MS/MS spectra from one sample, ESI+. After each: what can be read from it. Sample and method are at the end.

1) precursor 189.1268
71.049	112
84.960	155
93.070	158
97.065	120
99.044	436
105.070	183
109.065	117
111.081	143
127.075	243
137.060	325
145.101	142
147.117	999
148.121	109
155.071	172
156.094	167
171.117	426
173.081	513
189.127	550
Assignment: Tentative composition C13H17O+. RT = 1.3 min.
Annotated peaks: 71.049 C4H7O+ (C9H10 lost) | 93.070 C7H9+ (C6H8O lost) | 97.065 C6H9O+ (C7H8 lost) | 105.070 C8H9+ (C5H8O lost) | 109.065 C7H9O+ (C6H8 lost) | 111.081 C7H11O+ (C6H6 lost) | 145.101 C11H13+ (C2H4O lost) | 147.117 C11H15+ (C2H2O lost) | 156.094 C12H12+• | 171.117 C13H15+ (H2O lost) | 189.127 C13H17O+ precursor

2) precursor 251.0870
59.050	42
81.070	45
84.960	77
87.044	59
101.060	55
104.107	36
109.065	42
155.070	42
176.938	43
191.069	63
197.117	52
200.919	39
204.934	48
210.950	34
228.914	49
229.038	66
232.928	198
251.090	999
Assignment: Tentative composition C11H16NaO5+. This scan alone may not settle the call. RT = 1.3 min

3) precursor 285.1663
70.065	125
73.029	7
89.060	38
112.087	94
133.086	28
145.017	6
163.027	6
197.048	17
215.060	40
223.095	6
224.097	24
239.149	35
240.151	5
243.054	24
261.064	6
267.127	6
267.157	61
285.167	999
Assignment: Precursor loses H2O to 267.157. By mass alone: 89.060 C4H9O2+, 73.029 C3H5O2+, 70.065 C4H8N+. Possible markers: 89.060 (polyethylene glycol unit), 70.065 (proline immonium). RT = 1.3 min

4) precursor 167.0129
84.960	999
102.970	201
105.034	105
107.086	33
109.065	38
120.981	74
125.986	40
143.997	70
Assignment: Reads as inorganic or metal-containing ion. RT = 1.3 min

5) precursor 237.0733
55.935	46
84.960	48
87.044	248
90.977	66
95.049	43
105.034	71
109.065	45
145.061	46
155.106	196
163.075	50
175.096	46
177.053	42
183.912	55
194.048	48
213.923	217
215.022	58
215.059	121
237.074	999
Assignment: Tentative composition C10H14NaO5+. This scan alone may not settle the call. RT = 1.3 min

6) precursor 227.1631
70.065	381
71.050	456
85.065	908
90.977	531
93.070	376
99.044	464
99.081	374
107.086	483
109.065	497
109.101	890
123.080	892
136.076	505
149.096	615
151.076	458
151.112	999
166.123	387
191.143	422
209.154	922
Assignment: Precursor loses H2O to 209.154, 2 H2O to 191.143. By mass alone: 109.101 C8H13+, 107.086 C8H11+, 93.070 C7H9+. RT = 1.3 min

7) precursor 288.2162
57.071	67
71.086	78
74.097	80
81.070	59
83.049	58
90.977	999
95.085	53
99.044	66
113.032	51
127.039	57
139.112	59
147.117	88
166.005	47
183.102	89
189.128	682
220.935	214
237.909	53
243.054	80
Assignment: Tentative composition C15H30NO4+. This scan alone may not settle the call. RT = 1.3 min

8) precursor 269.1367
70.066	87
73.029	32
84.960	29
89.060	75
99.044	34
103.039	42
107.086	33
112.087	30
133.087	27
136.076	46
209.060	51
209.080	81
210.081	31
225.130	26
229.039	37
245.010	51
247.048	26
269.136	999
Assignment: By mass alone: 133.087 C6H13O3+, 107.086 C8H11+, 103.039 C4H7O3+, 89.060 C4H9O2+, 73.029 C3H5O2+, 70.066 C4H8N+. Possible markers: 133.087 (polyethylene glycol unit), 89.060 (polyethylene glycol unit), 70.066 (proline immonium). RT = 1.3 min

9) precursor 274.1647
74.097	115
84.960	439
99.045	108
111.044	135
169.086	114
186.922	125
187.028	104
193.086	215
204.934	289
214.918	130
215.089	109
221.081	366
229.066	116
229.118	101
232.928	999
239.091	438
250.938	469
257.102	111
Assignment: Tentative composition C13H24NO5+. Much of the strong signal is not assigned to this ion. RT = 1.3 min

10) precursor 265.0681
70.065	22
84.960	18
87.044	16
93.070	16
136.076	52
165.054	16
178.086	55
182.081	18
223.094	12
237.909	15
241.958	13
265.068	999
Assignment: By mass alone: 93.070 C7H9+, 87.044 C4H7O2+, 70.065 C4H8N+. Possible markers: 70.065 (proline immonium). RT = 1.3 min

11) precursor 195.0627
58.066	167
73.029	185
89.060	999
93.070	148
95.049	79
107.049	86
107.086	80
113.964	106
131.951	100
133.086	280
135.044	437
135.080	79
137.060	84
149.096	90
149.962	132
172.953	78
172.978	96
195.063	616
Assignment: Tentative composition C8H12NaO4+. RT = 1.3 min.
Annotated peaks: 73.029 C3H5O2+ (C5H7NaO2 lost) | 89.060 C4H9O2+ (C4H3NaO2 lost) | 93.070 C7H9+ (CH3NaO4 lost) | 95.049 C6H7O+ (C2H5NaO3 lost) | 107.049 C7H7O+ (CH5NaO3 lost) | 135.044 C8H7O2+ (H5NaO2 lost) | 137.060 C8H9O2+ (H3NaO2 lost) | 195.063 C8H12NaO4+ precursor

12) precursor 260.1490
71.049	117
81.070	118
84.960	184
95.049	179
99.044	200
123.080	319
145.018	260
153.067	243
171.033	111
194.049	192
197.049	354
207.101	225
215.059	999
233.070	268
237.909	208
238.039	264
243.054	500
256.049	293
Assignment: Tentative composition C12H22NO5+. This scan alone may not settle the call. Much of the strong signal is not assigned to this ion. RT = 1.3 min

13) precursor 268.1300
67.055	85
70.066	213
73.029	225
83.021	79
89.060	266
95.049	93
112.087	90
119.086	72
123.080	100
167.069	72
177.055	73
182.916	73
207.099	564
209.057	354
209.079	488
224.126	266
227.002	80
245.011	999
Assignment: Precursor loses C3H9N to 209.057. By mass alone: 119.086 C9H11+, 89.060 C4H9O2+, 73.029 C3H5O2+, 70.066 C4H8N+, 67.055 C5H7+. Possible markers: 89.060 (polyethylene glycol unit), 70.066 (proline immonium). RT = 1.3 min

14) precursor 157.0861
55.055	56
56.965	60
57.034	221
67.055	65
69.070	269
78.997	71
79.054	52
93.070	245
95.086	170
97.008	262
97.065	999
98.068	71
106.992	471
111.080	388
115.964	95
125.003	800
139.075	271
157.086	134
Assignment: Ion C8H13O3+, likely [M+H]+ of C8H12O3; structure open. RT = 1.3 min.
Annotated peaks: 55.055 C4H7+ (C4H6O3 lost) | 57.034 C3H5O+ (C5H8O2 lost) | 67.055 C5H7+ (C3H6O3 lost) | 69.070 C5H9+ (C3H4O3 lost) | 79.054 C6H7+ (C2H6O3 lost) | 93.070 C7H9+ (CH2O2 + H2O lost) | 95.086 C7H11+ (CH2O3 lost) | 97.065 C6H9O+ (C2H4O2 lost) | 111.080 C7H11O+ (CH2O2 lost) | 139.075 C8H11O2+ (H2O lost) | 157.086 C8H13O3+ precursor

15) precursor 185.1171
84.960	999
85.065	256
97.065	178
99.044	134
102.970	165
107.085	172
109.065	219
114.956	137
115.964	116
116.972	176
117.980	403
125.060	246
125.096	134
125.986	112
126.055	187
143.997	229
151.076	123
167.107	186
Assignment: Ion C10H17O3+, likely [M+H]+ of C10H16O3; structure open. Much of the strong signal is not assigned to this ion. RT = 1.3 min

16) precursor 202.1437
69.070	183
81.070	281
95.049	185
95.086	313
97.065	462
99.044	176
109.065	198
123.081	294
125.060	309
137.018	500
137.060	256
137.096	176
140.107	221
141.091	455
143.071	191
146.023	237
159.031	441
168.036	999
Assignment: Tentative composition C10H20NO3+. RT = 1.3 min.
Annotated peaks: 69.070 C5H9+ (C5H11NO3 lost) | 81.070 C6H9+ (C4H11NO3 lost) | 95.049 C6H7O+ (C4H13NO2 lost) | 95.086 C7H11+ (C3H9NO3 lost) | 97.065 C6H9O+ (C4H11NO2 lost) | 99.044 C5H7O2+ (C5H13NO lost) | 109.065 C7H9O+ (C3H11NO2 lost) | 123.081 C8H11O+ (C2H9NO2 lost) | 125.060 C7H9O2+ (C3H11NO lost) | 137.096 C9H13O+ (CH7NO2 lost) | 141.091 C8H13O2+ (C2H7NO lost) | 143.071 C7H11O3+ (C3H9N lost)

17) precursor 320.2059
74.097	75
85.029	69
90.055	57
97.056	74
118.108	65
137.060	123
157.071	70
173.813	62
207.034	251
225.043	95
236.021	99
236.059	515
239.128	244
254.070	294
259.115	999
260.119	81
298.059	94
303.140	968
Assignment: Tentative composition C15H30NO6+. This scan alone may not settle the call. Much of the strong signal is not assigned to this ion. RT = 1.3 min

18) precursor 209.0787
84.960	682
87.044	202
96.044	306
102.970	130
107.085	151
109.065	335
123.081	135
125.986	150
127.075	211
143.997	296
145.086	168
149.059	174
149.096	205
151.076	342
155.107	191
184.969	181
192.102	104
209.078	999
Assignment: Tentative composition C9H14NaO4+. This scan alone may not settle the call. RT = 1.4 min

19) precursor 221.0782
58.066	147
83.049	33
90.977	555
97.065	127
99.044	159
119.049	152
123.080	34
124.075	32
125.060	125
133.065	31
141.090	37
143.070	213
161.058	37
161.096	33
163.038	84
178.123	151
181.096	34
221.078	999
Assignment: Tentative composition C10H14NaO4+. This scan alone may not settle the call. RT = 1.4 min

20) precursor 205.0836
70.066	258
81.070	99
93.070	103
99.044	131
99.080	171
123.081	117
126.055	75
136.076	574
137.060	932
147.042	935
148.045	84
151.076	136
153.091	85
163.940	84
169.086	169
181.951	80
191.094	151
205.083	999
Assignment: By mass alone: 93.070 C7H9+, 81.070 C6H9+, 70.066 C4H8N+. Possible markers: 70.066 (proline immonium). RT = 1.4 min

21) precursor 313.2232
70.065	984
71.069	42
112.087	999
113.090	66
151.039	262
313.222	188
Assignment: Ranked ion formulas (unconfirmed): C15H29N4O3+ 0.79. The first would be C15H28N4O3 as [M+H]+. Under C15H29N4O3+: assigned ions: 151.039 C8H7O3+, 112.087 C5H10N3+, 70.065 C4H8N+. RT = 1.4 min

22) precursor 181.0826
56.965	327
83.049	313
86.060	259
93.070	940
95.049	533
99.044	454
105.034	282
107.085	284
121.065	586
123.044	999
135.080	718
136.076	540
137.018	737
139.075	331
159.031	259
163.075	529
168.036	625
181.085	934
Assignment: Tentative composition C8H14NaO3+. This scan alone may not settle the call. RT = 1.4 min

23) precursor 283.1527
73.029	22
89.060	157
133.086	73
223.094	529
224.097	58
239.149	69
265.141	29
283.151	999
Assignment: Tentative composition C13H24NaO5+. This scan alone may not settle the call. RT = 1.4 min.
Annotated peaks: 73.029 C3H5O2+ | 89.060 C4H9O2+ (C9H15NaO3 lost) | 133.086 C6H13O3+ (C7H11NaO2 lost) | 223.094 C10H16NaO4+ (C3H8O lost) | 265.141 C13H22NaO4+ (H2O lost) | 283.151 C13H24NaO5+ precursor

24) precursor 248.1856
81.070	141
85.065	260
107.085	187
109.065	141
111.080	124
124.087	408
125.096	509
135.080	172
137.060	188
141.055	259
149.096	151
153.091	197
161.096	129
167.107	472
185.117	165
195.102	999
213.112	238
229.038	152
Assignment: Ion C12H26NO4+, likely [M+NH4]+ of C12H22O4; structure open. RT = 1.4 min.
Annotated peaks: 81.070 C6H9+ (C6H17NO4 lost) | 85.065 C5H9O+ (C7H17NO3 lost) | 107.085 C8H11+ (C4H15NO4 lost) | 109.065 C7H9O+ (C5H17NO3 lost) | 111.080 C7H11O+ (C5H15NO3 lost) | 125.096 C8H13O+ (C4H13NO3 lost) | 135.080 C9H11O+ (C3H15NO3 lost) | 149.096 C10H13O+ (C2H13NO3 lost) | 153.091 C9H13O2+ (C3H13NO2 lost) | 167.107 C10H15O2+ (C2H11NO2 lost) | 185.117 C10H17O3+ (C2H9NO lost)

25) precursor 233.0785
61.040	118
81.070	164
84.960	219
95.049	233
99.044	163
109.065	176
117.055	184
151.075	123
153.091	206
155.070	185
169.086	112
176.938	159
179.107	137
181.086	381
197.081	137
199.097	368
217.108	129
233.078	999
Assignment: Ion C11H14NaO4+, likely [M+Na]+ of C11H14O4; structure open. RT = 1.4 min.
Annotated peaks: 81.070 C6H9+ (C5H5NaO4 lost) | 95.049 C6H7O+ (C5H7NaO3 lost) | 99.044 C5H7O2+ (C6H7NaO2 lost) | 109.065 C7H9O+ (C4H5NaO3 lost) | 117.055 C5H9O3+ (C6H5NaO lost) | 151.075 C9H11O2+ (C2H3NaO2 lost) | 153.091 C9H13O2+ (C2HNaO2 lost) | 155.070 C8H11O3+ (C3H3NaO lost) | 169.086 C9H13O3+ (C2HNaO lost) | 181.086 C10H13O3+ (CHNaO lost) | 197.081 C10H13O4+ (CHNa lost) | 233.078 C11H14NaO4+ precursor

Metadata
Source: Homo sapiens
Mass spectrometer: Q Exactive
Study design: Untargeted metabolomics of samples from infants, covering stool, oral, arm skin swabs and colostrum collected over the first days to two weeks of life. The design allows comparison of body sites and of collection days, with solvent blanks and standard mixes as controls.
Run details: material: oral cavity swab; extract: ethanol-water (9:1); time: day 5; method: C18 reverse phase, positive ESI, Q Exactive
Keywords: SEED, untargeted metabolomics, fecal
Repository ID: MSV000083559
